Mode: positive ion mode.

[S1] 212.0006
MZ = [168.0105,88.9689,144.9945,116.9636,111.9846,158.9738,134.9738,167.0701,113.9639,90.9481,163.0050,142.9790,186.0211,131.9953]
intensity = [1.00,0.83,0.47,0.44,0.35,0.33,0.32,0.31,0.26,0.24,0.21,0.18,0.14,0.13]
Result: Probably not a sample metabolite as such: iron adduct ion, FeC7H10NO3+. Retention 33 s.

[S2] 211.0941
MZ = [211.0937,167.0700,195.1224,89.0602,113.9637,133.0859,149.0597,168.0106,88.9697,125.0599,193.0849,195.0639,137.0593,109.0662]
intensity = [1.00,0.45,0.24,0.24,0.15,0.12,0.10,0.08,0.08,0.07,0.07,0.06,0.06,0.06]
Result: Mass differences fit H2O to 193.0849. Best ion formula, uncertain: C9H16NaO4+. This scan alone may not settle the call. Retention 37 s.

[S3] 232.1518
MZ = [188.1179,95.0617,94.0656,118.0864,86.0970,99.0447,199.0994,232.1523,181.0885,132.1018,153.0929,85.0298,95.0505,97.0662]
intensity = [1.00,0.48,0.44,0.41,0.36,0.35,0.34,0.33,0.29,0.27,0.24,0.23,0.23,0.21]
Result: Best ion formula, uncertain: C7H18N7O2+. Another ion of the same compound would help confirm this. Retention 38 s.

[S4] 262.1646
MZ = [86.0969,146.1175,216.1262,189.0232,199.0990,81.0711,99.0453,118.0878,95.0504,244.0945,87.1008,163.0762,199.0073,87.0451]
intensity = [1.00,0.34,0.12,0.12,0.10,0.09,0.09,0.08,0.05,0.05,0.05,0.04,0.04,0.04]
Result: Likely formula C12H23NO5 ([M+H]+, ion C12H24NO5+). Retention 37 s.

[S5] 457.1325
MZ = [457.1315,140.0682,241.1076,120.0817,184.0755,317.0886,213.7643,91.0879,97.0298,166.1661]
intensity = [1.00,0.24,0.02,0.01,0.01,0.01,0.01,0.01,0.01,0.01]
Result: Best ion formula, uncertain: C18H26NaO12+. Another ion of the same compound would help confirm this. Retention 34 s.

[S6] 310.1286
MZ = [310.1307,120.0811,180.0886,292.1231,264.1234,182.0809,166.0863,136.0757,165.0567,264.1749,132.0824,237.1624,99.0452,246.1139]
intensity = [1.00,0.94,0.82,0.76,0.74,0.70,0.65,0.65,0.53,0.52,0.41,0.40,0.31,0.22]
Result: Mass differences fit CH2O2 to 264.1234, CH2O2 + H2O to 246.1139. Fragments with one fitting formula: 136.0757 C8H10NO+, 120.0811 C8H10N+. No confident formula. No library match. Retention 35 s.

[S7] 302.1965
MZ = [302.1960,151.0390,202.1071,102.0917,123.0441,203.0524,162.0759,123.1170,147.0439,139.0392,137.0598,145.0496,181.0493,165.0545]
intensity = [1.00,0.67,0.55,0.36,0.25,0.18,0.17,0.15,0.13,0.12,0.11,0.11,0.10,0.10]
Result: Fragments: 202.1071 C9H16NO4+, 162.0759 C6H12NO4+, 151.0390 C8H7O3+, 123.1170 C9H15+, 123.0441 C7H7O2+, 102.0917 C5H12NO+. Best ion formula, uncertain: C15H28NO5+. Retention 37 s.
Structure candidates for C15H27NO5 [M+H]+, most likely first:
  CC1(C)CC(O)CC(C)(C)N1CCOC(=O)CCC(=O)O: 0.22
  CC1(C)CC(O)CC(C)(C)N1CCOC(=O)CCOC=O: 0.08
  not listed: 0.70

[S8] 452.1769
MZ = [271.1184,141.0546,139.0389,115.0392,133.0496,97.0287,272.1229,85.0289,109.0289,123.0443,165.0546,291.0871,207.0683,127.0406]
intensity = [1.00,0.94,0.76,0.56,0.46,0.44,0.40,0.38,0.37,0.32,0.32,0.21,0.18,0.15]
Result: Tentatively COc1cc(OC2OC(COC3OCC(O)(CO)C3O)C(O)C(O)C2O)ccc1O or a related isomer (C18H26O12, [M+NH4]+). Retention 34 s.

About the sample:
Listed for the study as a whole: Homo sapiens, environmental samples
Mass spectrometer: Orbitrap (Q-Exactive)
Study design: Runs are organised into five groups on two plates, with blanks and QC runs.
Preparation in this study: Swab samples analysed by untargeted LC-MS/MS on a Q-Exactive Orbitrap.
Material: swab
